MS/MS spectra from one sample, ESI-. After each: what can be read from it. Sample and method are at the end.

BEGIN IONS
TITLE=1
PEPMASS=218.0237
79.9572 100
80.9670 29 HO3S- (C6H7N3O lost)
106.9784 17
94.0294 15 C5H4NO- (CH4N2O3S lost)
110.0245 9 C5H4NO2- (CH4N2O2S lost)
81.9525 7
138.0580 7
124.0084 4 C2H6NO3S- (C4H2N2O lost)
94.9817 2
136.0427 2
41.9969 2
59.0147 2
69.0326 2
96.9613 2
108.0450 2
122.0242 2
162.0190 2
END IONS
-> Likely formula C6H9N3O4S ([M-H]-, ion C6H8N3O4S-). It comes off at 103 s.

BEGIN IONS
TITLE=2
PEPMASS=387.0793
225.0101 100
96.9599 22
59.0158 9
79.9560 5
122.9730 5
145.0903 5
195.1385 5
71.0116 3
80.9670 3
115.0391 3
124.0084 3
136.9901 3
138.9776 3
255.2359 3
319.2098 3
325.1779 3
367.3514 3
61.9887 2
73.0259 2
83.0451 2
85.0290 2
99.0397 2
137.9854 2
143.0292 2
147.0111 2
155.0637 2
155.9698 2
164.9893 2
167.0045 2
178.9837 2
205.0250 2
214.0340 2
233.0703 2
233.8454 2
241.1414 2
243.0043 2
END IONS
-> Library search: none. Tentative formulas, best first: C14H19N4O5S2- (score 0.16, explains 70%). Fragments with one fitting formula: 59.0158 C2H3O2-. It comes off at 103 s.

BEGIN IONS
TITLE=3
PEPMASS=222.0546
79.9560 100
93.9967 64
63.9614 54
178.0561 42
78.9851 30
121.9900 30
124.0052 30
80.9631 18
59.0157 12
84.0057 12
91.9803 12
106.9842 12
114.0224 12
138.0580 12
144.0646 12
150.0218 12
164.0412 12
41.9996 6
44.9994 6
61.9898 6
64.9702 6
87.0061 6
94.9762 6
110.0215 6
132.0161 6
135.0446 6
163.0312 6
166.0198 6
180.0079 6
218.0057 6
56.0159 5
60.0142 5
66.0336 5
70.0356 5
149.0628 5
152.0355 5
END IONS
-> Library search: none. Formula: undetermined. Fragments with one fitting formula: 59.0157 C2H3O2-, 56.0159 C2H2NO-. It comes off at 105 s.

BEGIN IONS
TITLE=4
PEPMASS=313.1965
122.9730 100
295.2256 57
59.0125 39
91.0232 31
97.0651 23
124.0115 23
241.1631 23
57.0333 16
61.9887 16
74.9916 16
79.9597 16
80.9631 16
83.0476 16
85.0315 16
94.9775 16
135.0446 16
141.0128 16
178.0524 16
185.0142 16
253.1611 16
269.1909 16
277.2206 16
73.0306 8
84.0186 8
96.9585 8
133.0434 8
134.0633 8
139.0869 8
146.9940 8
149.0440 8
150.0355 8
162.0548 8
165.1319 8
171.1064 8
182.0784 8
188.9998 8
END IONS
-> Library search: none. Formula: undetermined. Fragments with one fitting formula: 85.0315 C4H5O2-, 73.0306 C3H5O2-. It comes off at 105 s.

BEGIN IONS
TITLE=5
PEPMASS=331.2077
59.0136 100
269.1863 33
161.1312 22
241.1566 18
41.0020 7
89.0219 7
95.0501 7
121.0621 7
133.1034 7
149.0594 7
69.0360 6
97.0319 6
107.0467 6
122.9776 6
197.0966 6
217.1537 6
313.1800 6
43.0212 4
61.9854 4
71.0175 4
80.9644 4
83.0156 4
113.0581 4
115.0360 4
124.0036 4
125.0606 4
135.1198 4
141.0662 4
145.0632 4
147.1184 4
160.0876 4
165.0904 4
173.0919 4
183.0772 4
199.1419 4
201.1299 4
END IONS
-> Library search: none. Formula: undetermined. Fragments with one fitting formula: 133.1034 C10H13-, 97.0319 C5H5O2-, 59.0136 C2H3O2-, 41.0020 C2HO-. It comes off at 105 s.

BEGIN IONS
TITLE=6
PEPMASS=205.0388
79.9572 100
124.0099 62 C2H6NO3S- (C3H3N3 lost)
80.9631 36
106.9798 22
97.0402 14 C4H5N2O- (CH4N2O2S lost)
122.9730 4
41.9996 3
94.9816 3
59.0114 3
61.9854 2
64.9713 2
112.0443 2
144.9515 2
178.0205 2
END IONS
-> Likely formula C5H10N4O3S ([M-H]-, ion C5H9N4O3S-). It comes off at 105 s.

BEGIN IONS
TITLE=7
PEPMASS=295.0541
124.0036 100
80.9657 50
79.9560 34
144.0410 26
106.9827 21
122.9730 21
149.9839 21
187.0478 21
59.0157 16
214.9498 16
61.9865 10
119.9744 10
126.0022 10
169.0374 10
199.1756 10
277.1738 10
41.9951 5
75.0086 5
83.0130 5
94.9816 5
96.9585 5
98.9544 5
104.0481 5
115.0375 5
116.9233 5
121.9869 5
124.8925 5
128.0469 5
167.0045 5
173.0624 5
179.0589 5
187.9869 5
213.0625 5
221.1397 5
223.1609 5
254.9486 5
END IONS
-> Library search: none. Formula: undetermined. Fragments with one fitting formula: 75.0086 C2H3O3-, 59.0157 C2H3O2-. It comes off at 105 s.

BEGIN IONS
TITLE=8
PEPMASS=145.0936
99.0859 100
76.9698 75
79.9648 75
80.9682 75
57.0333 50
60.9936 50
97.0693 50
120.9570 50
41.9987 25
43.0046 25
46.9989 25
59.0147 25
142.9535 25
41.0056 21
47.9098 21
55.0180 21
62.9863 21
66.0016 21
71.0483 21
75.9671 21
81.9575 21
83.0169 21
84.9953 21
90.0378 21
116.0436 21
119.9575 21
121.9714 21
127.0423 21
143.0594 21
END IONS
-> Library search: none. Formula: undetermined. It comes off at 106 s.

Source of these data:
Source: Haliotis discus hannai
MS platform: ABI Sciex 5600 TripleTOF
Preparation in this study: Hepatopancreas of three pooled abalones ground in liquid nitrogen, extracted with methanol:acetonitrile:water 2:2:1, dried and reconstituted; HILIC UHPLC (BEH Amide) on TripleTOF 6600, positive and negative mode.
Run details: method: negative ion mode, HILIC; treatment: 31 °C acute heat for 3 hours; acclimation: 30 °C for 62 days; material: hepatopancreas; chromatography: HILIC; Acquity UPLC BEH Amide (100 x 2.1mm, 1.7µm)
Data set: Metabolomics Adaptation of Juvenile Pacific Abalone Haliotis discus hannai to Heat Stress
Accession: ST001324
